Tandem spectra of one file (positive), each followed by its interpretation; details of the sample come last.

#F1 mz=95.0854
41.0395:100[C3H5+ loss of C4H6] 41.0626:5 43.0181:31 53.0360:6 55.0546:75[C4H7+ loss of C3H4] 55.0762:4 67.0555:61 77.0376:21 78.0404:22
Identity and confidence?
The ion is C7H11+. A better scan would help confirm this. Confidence 0.90.

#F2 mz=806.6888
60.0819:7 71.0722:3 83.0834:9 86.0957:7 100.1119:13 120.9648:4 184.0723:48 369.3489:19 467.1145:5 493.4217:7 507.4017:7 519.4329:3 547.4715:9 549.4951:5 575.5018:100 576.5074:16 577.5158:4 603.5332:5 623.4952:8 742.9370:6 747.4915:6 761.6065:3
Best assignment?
By mass alone: 100.1119 C6H14N+, 86.0957 C5H12N+, 60.0819 C3H10N+.

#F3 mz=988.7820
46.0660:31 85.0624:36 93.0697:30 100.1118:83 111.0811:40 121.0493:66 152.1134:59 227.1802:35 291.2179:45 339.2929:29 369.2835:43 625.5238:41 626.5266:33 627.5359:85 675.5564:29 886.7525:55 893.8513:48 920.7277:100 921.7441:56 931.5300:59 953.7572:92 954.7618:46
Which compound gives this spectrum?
By mass alone: 111.0811 C7H11O+, 100.1118 C6H14N+, 93.0697 C7H9+, 46.0660 C2H8N+.

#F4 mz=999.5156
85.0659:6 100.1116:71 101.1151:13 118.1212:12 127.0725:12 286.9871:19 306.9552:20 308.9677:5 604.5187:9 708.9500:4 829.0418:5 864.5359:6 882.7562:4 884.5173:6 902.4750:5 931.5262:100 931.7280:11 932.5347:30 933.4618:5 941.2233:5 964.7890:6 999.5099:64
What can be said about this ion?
By mass alone: 100.1116 C6H14N+, 85.0659 C5H9O+.

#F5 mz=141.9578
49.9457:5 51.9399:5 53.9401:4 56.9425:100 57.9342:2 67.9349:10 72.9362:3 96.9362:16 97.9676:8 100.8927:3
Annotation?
Reads as inorganic or metal-containing ion. Confidence 0.80.

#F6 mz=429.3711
57.0697:8[C4H9+] 72.0798:17 83.0846:7[C6H11+] 90.9758:13 95.0852:14[C7H11+] 156.9812:6 165.0903:100[C10H13O2+] 177.0855:9 191.1081:7 203.1082:10 247.1685:11[C16H23O2+] 259.2744:3 275.1956:9 293.0534:5 297.1864:3 321.8490:5 353.8159:6 365.8020:5 369.7999:3 373.3123:7[C25H41O2+ loss of C4H8] 411.3719:6 429.3667:30
Identity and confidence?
Best ion formula, uncertain: C29H49O2+. Confidence 0.81.

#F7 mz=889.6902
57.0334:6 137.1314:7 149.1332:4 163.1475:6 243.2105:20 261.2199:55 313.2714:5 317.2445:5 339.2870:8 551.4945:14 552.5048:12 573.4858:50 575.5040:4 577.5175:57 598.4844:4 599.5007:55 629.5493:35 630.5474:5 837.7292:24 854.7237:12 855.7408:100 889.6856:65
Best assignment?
By mass alone: 163.1475 C12H19+, 57.0334 C3H5O+.

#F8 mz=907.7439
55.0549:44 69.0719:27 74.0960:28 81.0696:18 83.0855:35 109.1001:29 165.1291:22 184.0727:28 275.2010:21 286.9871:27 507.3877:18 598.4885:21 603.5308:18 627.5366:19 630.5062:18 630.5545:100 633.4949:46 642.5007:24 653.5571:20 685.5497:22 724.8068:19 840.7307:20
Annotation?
By mass alone: 83.0855 C6H11+, 81.0696 C6H9+, 74.0960 C4H12N+, 55.0549 C4H7+.

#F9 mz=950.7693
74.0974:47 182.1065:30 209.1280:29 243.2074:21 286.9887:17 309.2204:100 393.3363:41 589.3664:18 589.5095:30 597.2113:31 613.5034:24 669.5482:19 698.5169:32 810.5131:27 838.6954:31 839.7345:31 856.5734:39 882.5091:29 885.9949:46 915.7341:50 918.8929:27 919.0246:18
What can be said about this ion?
Losses from the precursor: H2O + NH3 to 915.7341. By mass alone: 74.0974 C4H12N+.

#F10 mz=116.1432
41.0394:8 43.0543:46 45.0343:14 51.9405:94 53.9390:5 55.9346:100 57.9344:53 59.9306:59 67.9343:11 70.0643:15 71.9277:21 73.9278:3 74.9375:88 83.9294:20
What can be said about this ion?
Best ion formula, uncertain: C7H18N+. The call may need more than this one scan. Much of the strong signal is not assigned to this ion.

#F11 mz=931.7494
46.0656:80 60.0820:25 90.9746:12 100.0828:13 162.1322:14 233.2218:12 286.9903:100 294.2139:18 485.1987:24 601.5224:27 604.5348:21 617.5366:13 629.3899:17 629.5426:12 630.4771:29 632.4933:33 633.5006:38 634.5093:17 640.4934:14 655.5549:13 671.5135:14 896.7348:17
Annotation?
By mass alone: 46.0656 C2H8N+.

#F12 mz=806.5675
46.0644:5[C2H8N+] 86.0966:4 124.0748:4 146.9814:4 184.0730:28[C5H15NO4P+] 207.0230:3 369.3485:12[C27H45+] 370.3587:6 495.4367:28[C31H59O4+] 507.4027:5[C31H55O5+] 509.4164:6[C31H57O5+] 523.4732:7[C33H63O4+] 549.4775:25 575.5024:100[C37H67O4+] 576.5024:8 577.5081:3 603.5392:8 604.5515:7 621.4669:3 671.0240:4 747.4827:4 806.5664:56[C46H81NO8P+ (precursor)]
Which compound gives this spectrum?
A weak lead: PC 38:6, C46H80NO8P, [M+H]+. Confidence 0.57.

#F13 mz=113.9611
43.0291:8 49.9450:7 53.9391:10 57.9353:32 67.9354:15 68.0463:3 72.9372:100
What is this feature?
Reads as inorganic or metal-containing ion. Confidence 0.80.

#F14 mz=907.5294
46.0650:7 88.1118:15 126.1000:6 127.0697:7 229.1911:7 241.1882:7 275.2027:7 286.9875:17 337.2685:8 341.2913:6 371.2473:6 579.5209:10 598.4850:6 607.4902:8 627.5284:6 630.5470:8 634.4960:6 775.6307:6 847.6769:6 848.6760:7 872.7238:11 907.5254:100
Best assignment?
By mass alone: 88.1118 C5H14N+, 46.0650 C2H8N+.

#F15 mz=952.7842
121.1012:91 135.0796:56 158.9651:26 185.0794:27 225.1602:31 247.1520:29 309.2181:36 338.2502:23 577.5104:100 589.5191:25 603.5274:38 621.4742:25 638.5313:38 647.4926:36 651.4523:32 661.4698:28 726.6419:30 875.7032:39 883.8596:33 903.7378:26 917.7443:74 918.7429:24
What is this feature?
Losses from the precursor: H2O + NH3 to 917.7443. By mass alone: 121.1012 C9H13+.

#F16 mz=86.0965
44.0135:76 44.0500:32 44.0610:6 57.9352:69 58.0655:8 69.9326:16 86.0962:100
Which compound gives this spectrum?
Best ion formula, uncertain: C5H12N+. Much of the strong signal is not assigned to this ion.

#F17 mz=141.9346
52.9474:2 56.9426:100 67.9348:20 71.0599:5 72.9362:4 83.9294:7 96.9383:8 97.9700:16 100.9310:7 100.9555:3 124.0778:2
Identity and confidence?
Reads as inorganic or metal-containing ion. Confidence 0.80.

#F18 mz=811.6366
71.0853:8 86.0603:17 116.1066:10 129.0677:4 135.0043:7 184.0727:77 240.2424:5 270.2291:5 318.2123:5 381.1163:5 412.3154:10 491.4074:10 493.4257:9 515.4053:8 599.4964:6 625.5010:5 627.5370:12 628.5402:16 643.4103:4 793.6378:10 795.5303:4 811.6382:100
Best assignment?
By mass alone: 86.0603 C4H8NO+, 71.0853 C5H11+.

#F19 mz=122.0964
65.9823:6 68.0504:2[C4H6N+ loss of C4H6] 77.0386:12[C6H5+ loss of C2H7N] 79.0540:36[C6H7+ loss of C2H5N] 81.0684:8 82.0662:13[C5H8N+ loss of C3H4] 94.0393:20 94.0639:9[C6H8N+ loss of C2H4] 95.0426:43 95.0741:1 106.0661:24[C7H8N+ loss of CH4] 107.0746:6 122.0968:100[C8H12N+ (precursor)]
What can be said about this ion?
C8H12N+; most likely C8H11N as [M+H]+. No structure assigned. Confidence 0.95.
Structure candidates for C8H11N [M+H]+, most likely first: 2,4,6-Trimethylpyridine, Cc1cc(C)nc(C)c1: 0.50; 2,3,6-trimethylpyridine, Cc1ccc(C)c(C)n1: 0.08; not listed: 0.42

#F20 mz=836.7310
64.9767:17 74.0955:33 100.1102:20 111.1179:11[C8H15+] 119.0837:22 184.0703:30 233.1847:13 265.2440:22 522.4649:17 523.4739:62[C33H63O4+] 537.4438:39 549.4846:29[C35H65O4+] 551.4960:11 563.4677:100[C35H63O5+] 577.5178:45[C37H69O4+] 591.5051:44 620.5269:17[C38H70NO5+] 623.5020:16 630.6212:18[C42H80NO2+] 653.5561:11 776.4930:11 819.7123:19[C51H95O7+ loss of NH3]
What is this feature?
Best ion formula, uncertain: C51H98NO7+. Confidence 0.54.

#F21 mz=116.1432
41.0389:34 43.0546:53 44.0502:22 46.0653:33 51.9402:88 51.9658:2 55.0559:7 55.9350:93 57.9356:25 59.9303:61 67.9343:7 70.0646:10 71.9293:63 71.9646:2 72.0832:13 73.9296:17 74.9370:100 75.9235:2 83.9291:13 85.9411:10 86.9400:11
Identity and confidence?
Best ion formula, uncertain: C7H18N+. The call may need more than this one scan. Much of the strong signal is not assigned to this ion.

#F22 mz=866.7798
95.0855:12[C7H11+] 123.1109:7 184.0736:6 263.2372:12[C18H31O+] 264.2361:6 265.2531:6[C18H33O+] 287.2232:5[C16H31O4+] 293.2121:9[C18H29O3+] 319.2199:11 522.4490:5[C32H60NO4+] 526.8649:6 547.4763:5 549.4860:20[C35H65O4+] 551.5059:30[C35H67O4+] 569.5027:5 575.5010:100 577.5195:34[C37H69O4+] 593.5132:7[C37H69O5+] 605.5436:20 606.5461:32[C38H72NO4+] 799.6429:6 831.7465:20[C53H99O6+ loss of H2O + NH3]
What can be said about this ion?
Best ion formula, uncertain: C53H104NO7+. Confidence 0.59.

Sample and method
Organism: Homo sapiens
Mass spectrometer: 6545 Q-TOF LC/MS
Dataset: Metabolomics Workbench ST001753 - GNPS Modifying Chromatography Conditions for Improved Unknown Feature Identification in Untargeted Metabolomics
